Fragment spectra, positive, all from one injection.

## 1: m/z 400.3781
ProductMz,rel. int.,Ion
57.070,40,
95.086,30,
311.294,999,C20H39O2+ (loss of C4H11NO)
312.298,100,
400.382,207,precursor
Identity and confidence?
Tentatively 2-hydroxyethyl-dimethyl-(2-octadecanoyloxyethyl)azanium, CCCCCCCCCCCCCCCCCC(=O)OCC[N+](C)(C)CCO or a related isomer (C24H50NO3, [M]+). Estimated probability 0.51. RT 4.1 min.
Chance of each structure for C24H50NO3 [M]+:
2-hydroxyethyl-dimethyl-(2-octadecanoyloxyethyl)azanium, CCCCCCCCCCCCCCCCCC(=O)OCC[N+](C)(C)CCO (0.30)
something else (0.70)

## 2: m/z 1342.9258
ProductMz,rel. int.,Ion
57.070,71,C4H9+
383.139,205,
439.202,486,
465.806,60,
473.799,55,
495.266,999,
551.331,341,
607.391,418,
663.455,436,
1202.185,63,
Annotation?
[2M+NH4]+ of C42H63O4P, probably Tris(2,4-di-tert-butylphenyl)phosphate, CC(C)(C)c1ccc(OP(=O)(Oc2ccc(C(C)(C)C)cc2C(C)(C)C)Oc2ccc(C(C)(C)C)cc2C(C)(C)C)c(C(C)(C)C)c1. Class: Organic phosphoric acids and derivatives. Another ion of the same compound would help confirm this. Estimated probability 0.77. RT 4.2 min.

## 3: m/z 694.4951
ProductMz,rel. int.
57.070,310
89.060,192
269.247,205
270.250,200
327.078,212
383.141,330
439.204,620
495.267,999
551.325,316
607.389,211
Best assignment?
Fragments with one fitting formula: 89.060 C4H9O2+, 57.070 C4H9+. Often a marker: 89.060 (polyethylene glycol unit); isomers are possible. Formula: undetermined. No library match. RT 4.1 min.

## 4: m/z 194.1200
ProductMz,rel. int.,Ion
58.066,195,C3H8N+
69.045,42,
83.043,25,
89.060,39,
100.962,29,
135.044,645,C8H7O2+ (loss of C3H9N)
135.092,44,
152.082,33,
152.119,48,
194.117,999,precursor
Annotation?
C11H16NO2+; most likely C11H15NO2 as [M+H]+. No structure assigned. Estimated probability 0.87. RT 4.2 min.

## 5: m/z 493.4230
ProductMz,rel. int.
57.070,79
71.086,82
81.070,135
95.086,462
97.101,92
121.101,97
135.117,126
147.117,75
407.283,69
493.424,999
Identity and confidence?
Tentative formulas, best first: C31H57O4+ 0.50; C29H58NaO4+ 0.12. If C31H57O4+: main product ions: 147.117 C11H15+, 135.117 C10H15+, 121.101 C9H13+, 97.101 C7H13+, 95.086 C7H11+, 81.070 C6H9+, 71.086 C5H11+, 57.070 C4H9+. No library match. RT 4.1 min.

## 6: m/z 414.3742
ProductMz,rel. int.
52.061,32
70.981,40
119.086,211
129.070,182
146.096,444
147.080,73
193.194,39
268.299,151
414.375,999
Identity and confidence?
Tentative formulas, best first: C28H48NO+ 0.69. If right, neutral C28H47NO, [M+H]+. If C28H48NO+: fragments: 147.080 C10H11O+, 146.096 C10H12N+, 129.070 C10H9+, 119.086 C9H11+. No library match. RT 4.1 min.

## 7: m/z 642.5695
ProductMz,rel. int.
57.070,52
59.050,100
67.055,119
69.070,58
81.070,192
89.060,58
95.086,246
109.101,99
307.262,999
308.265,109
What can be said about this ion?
Fragments with one fitting formula: 109.101 C8H13+, 95.086 C7H11+, 89.060 C4H9O2+, 81.070 C6H9+, 69.070 C5H9+, 67.055 C5H7+, 59.050 C3H7O+, 57.070 C4H9+. Tentative formulas, best first: C38H76NO6+ 0.37. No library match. RT 4.2 min.

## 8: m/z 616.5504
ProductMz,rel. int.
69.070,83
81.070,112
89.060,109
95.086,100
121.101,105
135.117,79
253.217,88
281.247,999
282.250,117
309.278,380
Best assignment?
Tentative formulas, best first: C36H74NO6+ 0.86. If right, neutral C36H70O6, [M+NH4]+. If C36H74NO6+: fragments: 309.278 C20H37O2+, 281.247 C18H33O2+, 253.217 C16H29O2+, 135.117 C10H15+, 121.101 C9H13+, 95.086 C7H11+, 81.070 C6H9+, 69.070 C5H9+. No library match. RT 4.2 min.

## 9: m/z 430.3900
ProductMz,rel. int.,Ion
57.070,45,C4H9+
95.085,34,
192.249,34,
226.113,30,
226.818,32,
240.933,29,
302.138,37,
311.294,999,C20H39O2+
312.297,152,
430.395,245,
What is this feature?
Best ion formula, uncertain: C25H52NO4+. Estimated probability 0.87. RT 4.2 min.
Chance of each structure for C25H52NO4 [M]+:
bis(2-hydroxyethyl)-methyl-(2-octadecanoyloxyethyl)azanium, CCCCCCCCCCCCCCCCCC(=O)OCC[N+](C)(CCO)CCO (0.27)
something else (0.73)

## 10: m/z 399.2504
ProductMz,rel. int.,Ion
55.055,190,C4H7+
57.070,485,C4H9+
73.029,49,C3H5O2+
83.086,194,C6H11+
98.984,54,H4O4P+
101.096,212,C6H13O+
130.123,49,
143.010,71,C2H8O5P+
199.073,416,C6H16O5P+
311.294,999,
Best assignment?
[M+H]+ of C18H39O7P, probably Tri(butoxyethyl)phosphate, CCCCOCCOP(=O)(OCCOCCCC)OCCOCCCC. Class: Organic phosphoric acids and derivatives. Estimated probability 0.90. RT 4.1 min.
Chance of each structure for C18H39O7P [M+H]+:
Tri(butoxyethyl)phosphate, CCCCOCCOP(=O)(OCCOCCCC)OCCOCCCC (0.90)
something else (0.10)

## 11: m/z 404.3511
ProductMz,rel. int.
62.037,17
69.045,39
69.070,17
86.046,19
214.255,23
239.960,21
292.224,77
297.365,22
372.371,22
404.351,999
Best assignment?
Fragments with one fitting formula: 69.070 C5H9+, 69.045 C3H5N2+. Formula: undetermined. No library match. RT 4.1 min.

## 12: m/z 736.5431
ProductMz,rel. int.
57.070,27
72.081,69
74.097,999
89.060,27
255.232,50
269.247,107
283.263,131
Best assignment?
Fragments with one fitting formula: 74.097 C4H12N+, 72.081 C4H10N+. Formula: undetermined. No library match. RT 4.1 min.

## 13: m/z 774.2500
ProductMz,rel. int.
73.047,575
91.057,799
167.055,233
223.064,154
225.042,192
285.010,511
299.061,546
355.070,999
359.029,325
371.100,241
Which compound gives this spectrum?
Likely siloxane background ion. Estimated probability 0.95. RT 4.2 min.

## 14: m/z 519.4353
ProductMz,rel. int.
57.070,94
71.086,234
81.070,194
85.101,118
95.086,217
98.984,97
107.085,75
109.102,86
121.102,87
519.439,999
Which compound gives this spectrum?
Fragments with one fitting formula: 121.102 C9H13+, 109.102 C8H13+, 107.085 C8H11+, 95.086 C7H11+, 85.101 C6H13+, 81.070 C6H9+, 71.086 C5H11+, 57.070 C4H9+. Formula: undetermined. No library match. RT 4.1 min.

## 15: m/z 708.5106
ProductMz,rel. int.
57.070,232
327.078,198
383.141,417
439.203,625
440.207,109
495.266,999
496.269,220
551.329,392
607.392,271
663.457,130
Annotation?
Fragments with one fitting formula: 57.070 C4H9+. Tentative formulas, best first: C37H76NO7P2+ 0.26. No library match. RT 4.1 min.

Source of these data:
MS platform: Q Exactive
Run type: blank
Project: ABX 3D Mouse Plates 22-28
Repository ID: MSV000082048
